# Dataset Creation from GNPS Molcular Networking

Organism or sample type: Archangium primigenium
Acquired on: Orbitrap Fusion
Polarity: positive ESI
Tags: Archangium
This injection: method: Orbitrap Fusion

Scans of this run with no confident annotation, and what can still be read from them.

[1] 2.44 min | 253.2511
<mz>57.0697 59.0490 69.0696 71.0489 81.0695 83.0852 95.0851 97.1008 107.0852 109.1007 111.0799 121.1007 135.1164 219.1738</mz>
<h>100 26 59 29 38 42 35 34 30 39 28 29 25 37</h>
By mass alone: 111.0799 C7H11O+, 109.1007 C8H13+, 97.1008 C7H13+, 95.0851 C7H11+, 83.0852 C6H11+, 81.0695 C6H9+, 71.0489 C4H7O+, 69.0696 C5H9+, 59.0490 C3H7O+, 57.0697 C4H9+. No confident formula. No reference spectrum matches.

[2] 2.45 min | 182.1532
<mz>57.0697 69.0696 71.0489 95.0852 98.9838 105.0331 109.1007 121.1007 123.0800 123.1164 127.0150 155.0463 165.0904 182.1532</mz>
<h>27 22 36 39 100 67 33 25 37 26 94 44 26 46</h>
C11H20NO+; most likely C11H16O as [M+NH4]+. No structure assigned.
Fragment ions: m/z 57.0697 C4H9+; m/z 69.0696 C5H9+; m/z 71.0489 C4H7O+; m/z 95.0852 C7H11+; m/z 109.1007 C8H13+; m/z 121.1007 C9H13+; m/z 123.0800 C8H11O+; m/z 123.1164 C9H15+; m/z 182.1532 C11H20NO+ precursor

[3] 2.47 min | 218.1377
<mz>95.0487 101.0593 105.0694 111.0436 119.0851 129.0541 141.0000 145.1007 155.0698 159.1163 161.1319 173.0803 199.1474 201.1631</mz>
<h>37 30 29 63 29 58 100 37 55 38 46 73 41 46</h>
C10H20NO4+; most likely C10H16O4 as [M+NH4]+. No structure assigned.
Fragment ions: m/z 95.0487 C6H7O+; m/z 101.0593 C5H9O2+; m/z 105.0694 C8H9+; m/z 111.0436 C6H7O2+; m/z 119.0851 C9H11+; m/z 129.0541 C6H9O3+; m/z 155.0698 C8H11O3+; m/z 173.0803 C8H13O4+

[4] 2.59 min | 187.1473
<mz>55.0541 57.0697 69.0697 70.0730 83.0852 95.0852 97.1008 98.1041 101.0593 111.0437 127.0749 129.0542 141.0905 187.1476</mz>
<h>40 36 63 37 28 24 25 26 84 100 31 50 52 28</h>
Ion formula C14H19+; adduct and structure open. Another ion of the same compound would help confirm this. Some main peaks are unassigned, so the spectrum may be mixed.

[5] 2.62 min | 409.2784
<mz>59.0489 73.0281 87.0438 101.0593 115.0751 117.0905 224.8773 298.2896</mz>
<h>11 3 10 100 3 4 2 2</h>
C20H41O8+; most likely C20H40O8 as [M+H]+. No structure assigned.
Fragment ions: m/z 59.0489 C3H7O+; m/z 87.0438 C4H7O2+; m/z 101.0593 C5H9O2+

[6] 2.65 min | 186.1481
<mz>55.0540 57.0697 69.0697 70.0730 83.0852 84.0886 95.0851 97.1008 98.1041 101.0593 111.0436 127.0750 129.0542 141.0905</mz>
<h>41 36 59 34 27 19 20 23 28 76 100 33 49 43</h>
C10H20NO2+; most likely C10H16O2 as [M+NH4]+. No structure assigned.
Fragment ions: m/z 55.0540 C4H7+; m/z 57.0697 C4H9+; m/z 69.0697 C5H9+; m/z 83.0852 C6H11+; m/z 95.0851 C7H11+; m/z 97.1008 C7H13+; m/z 101.0593 C5H9O2+; m/z 127.0750 C7H11O2+; m/z 141.0905 C8H13O2+

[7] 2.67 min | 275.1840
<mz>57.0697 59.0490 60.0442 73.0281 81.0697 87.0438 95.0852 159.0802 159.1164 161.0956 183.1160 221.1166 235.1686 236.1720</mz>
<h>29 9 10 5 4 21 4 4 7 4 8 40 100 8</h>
By mass alone: 159.1164 C12H15+, 87.0438 C4H7O2+, 60.0442 C2H6NO+, 59.0490 C3H7O+, 57.0697 C4H9+. No confident formula. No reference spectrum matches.

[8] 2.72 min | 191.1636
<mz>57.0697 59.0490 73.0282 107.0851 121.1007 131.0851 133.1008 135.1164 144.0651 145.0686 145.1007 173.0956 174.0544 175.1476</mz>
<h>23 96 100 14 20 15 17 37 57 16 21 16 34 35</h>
Ion formula probably C10H23O3+. This spectrum alone may not be enough to confirm it.

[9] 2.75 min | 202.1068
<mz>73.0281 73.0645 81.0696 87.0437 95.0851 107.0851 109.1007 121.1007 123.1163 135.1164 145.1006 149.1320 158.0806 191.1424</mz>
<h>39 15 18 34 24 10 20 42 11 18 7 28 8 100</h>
Ion formula probably C9H16NO4+. Another ion of the same compound would help confirm this.

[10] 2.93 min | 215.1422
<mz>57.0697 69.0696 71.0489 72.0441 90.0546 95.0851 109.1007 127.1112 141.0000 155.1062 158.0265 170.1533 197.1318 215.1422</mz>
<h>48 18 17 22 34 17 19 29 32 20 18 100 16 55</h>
Ion formula probably C15H19O+.

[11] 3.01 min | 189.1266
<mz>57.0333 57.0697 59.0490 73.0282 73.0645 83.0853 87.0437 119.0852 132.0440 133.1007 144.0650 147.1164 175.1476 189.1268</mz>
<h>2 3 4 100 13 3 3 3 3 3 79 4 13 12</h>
Ion formula probably C13H17O+. This spectrum alone may not be enough to confirm it. Some main peaks are unassigned, so the spectrum may be mixed.

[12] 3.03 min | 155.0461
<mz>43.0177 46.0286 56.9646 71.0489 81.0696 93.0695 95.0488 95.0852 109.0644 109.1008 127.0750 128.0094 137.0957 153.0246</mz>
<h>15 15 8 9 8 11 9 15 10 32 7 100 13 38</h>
Ion formula probably C4H12O4P+. This spectrum alone may not be enough to confirm it. Some main peaks are unassigned, so the spectrum may be mixed.

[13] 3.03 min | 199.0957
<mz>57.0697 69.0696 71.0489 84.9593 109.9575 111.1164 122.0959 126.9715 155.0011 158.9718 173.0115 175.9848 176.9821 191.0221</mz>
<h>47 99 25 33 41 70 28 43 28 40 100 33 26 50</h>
Ion formula C10H15O4+; adduct and structure open. Some main peaks are unassigned, so the spectrum may be mixed.

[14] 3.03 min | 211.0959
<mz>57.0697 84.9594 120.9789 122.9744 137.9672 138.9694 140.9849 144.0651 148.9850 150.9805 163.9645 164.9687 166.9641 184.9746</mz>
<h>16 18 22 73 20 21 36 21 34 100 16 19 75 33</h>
Ion formula C11H15O4+; adduct and structure open. A better scan would help confirm this. Some main peaks are unassigned, so the spectrum may be mixed.

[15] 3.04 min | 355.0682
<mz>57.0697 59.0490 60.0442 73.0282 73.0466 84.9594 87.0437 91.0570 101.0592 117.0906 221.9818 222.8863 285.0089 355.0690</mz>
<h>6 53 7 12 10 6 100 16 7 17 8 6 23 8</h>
By mass alone: 117.0906 C6H13O2+, 101.0592 C5H9O2+, 87.0437 C4H7O2+, 73.0282 C3H5O2+, 60.0442 C2H6NO+, 59.0490 C3H7O+, 57.0697 C4H9+. No confident formula. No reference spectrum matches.

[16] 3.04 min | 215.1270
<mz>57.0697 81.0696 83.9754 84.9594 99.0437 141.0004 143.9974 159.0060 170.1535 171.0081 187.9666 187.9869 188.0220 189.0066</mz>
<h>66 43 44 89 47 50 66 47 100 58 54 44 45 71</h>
Ion formula probably C11H19O4+. A better scan would help confirm this. Some main peaks are unassigned, so the spectrum may be mixed.

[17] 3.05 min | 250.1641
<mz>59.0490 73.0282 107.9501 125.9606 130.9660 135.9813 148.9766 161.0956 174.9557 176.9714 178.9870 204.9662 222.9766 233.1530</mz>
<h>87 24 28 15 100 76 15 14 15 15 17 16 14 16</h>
By mass alone: 73.0282 C3H5O2+, 59.0490 C3H7O+. No confident formula. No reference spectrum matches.

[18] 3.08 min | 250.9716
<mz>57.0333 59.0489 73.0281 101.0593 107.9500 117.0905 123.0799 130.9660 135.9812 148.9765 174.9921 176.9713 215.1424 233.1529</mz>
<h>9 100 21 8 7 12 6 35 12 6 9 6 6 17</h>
No confident formula. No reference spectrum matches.

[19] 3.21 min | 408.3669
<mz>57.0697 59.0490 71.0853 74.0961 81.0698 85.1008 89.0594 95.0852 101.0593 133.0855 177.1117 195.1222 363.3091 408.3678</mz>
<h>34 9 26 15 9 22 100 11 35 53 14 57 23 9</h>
C22H50NO5+; most likely C22H46O5 as [M+NH4]+. No structure assigned.
Fragment ions: m/z 57.0697 C4H9+; m/z 59.0490 C3H7O+; m/z 71.0853 C5H11+; m/z 81.0698 C6H9+; m/z 85.1008 C6H13+; m/z 95.0852 C7H11+; m/z 101.0593 C5H9O2+; m/z 195.1222 C8H19O5+; m/z 363.3091 C20H43O5+; m/z 408.3678 C22H50NO5+ precursor
Candidates for C22H46O5 [M+NH4]+, with the chance of each: 2-[2-[2-(2-tetradecoxyethoxy)ethoxy]ethoxy]ethanol, CCCCCCCCCCCCCCOCCOCCOCCOCCO, p=46%; not listed, p=54%

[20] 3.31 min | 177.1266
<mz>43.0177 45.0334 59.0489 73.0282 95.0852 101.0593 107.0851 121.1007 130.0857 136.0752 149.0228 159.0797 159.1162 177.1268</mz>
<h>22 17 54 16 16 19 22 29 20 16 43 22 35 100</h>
C12H17O+; most likely C12H16O as [M+H]+. No structure assigned.
Fragment ions: m/z 43.0177 C2H3O+; m/z 45.0334 C2H5O+; m/z 59.0489 C3H7O+; m/z 95.0852 C7H11+; m/z 107.0851 C8H11+; m/z 121.1007 C9H13+; m/z 159.1162 C12H15+; m/z 177.1268 C12H17O+ precursor

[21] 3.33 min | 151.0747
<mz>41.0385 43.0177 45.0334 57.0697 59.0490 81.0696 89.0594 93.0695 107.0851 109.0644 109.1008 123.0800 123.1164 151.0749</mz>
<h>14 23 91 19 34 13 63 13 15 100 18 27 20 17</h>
C9H11O2+; most likely C9H10O2 as [M+H]+. No structure assigned.
Fragment ions: m/z 41.0385 C3H5+; m/z 43.0177 C2H3O+; m/z 45.0334 C2H5O+; m/z 59.0490 C3H7O+; m/z 81.0696 C6H9+; m/z 93.0695 C7H9+; m/z 107.0851 C8H11+; m/z 109.0644 C7H9O+; m/z 123.0800 C8H11O+; m/z 151.0749 C9H11O2+ precursor

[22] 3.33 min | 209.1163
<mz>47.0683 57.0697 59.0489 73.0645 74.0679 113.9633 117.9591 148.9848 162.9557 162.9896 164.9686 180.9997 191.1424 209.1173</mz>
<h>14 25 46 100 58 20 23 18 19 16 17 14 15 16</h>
Ion formula probably C12H17O3+. This spectrum alone may not be enough to confirm it.

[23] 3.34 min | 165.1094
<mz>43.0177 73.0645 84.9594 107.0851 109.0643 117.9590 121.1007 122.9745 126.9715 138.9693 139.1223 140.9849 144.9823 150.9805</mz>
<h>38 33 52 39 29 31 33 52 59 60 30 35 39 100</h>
No confident formula. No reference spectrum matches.

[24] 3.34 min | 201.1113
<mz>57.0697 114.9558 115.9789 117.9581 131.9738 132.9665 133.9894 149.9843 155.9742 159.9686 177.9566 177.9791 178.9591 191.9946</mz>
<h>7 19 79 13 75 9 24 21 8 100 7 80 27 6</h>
Ion formula C10H17O4+; adduct and structure open. A better scan would help confirm this. Some main peaks are unassigned, so the spectrum may be mixed.

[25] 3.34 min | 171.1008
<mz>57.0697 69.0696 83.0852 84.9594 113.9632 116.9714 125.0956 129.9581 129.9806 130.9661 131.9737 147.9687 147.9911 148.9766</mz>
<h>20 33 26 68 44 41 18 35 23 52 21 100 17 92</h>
C9H15O3+; most likely C9H14O3 as [M+H]+. No structure assigned. Some main peaks are unassigned, so the spectrum may be mixed.

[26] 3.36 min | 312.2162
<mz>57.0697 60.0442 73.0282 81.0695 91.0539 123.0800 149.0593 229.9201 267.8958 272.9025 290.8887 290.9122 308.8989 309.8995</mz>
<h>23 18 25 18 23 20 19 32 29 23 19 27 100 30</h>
By mass alone: 123.0800 C8H11O+, 91.0539 C7H7+, 81.0695 C6H9+, 73.0282 C3H5O2+, 60.0442 C2H6NO+, 57.0697 C4H9+. Commonly read as 91.0539 (benzyl or tropylium), though other structures fit. No confident formula. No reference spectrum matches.

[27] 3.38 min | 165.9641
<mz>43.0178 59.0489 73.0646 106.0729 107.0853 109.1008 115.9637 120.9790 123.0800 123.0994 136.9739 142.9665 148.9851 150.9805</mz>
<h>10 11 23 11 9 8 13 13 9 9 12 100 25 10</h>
No confident formula. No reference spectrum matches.

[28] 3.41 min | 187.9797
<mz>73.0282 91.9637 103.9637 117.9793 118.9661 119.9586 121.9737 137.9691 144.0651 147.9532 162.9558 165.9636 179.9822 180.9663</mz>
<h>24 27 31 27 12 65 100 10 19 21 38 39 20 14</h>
Likely inorganic or metal-containing ion.

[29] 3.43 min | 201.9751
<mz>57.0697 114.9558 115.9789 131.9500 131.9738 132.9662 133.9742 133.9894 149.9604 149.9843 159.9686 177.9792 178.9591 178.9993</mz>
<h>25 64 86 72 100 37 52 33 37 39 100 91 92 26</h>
Likely inorganic or metal-containing ion.
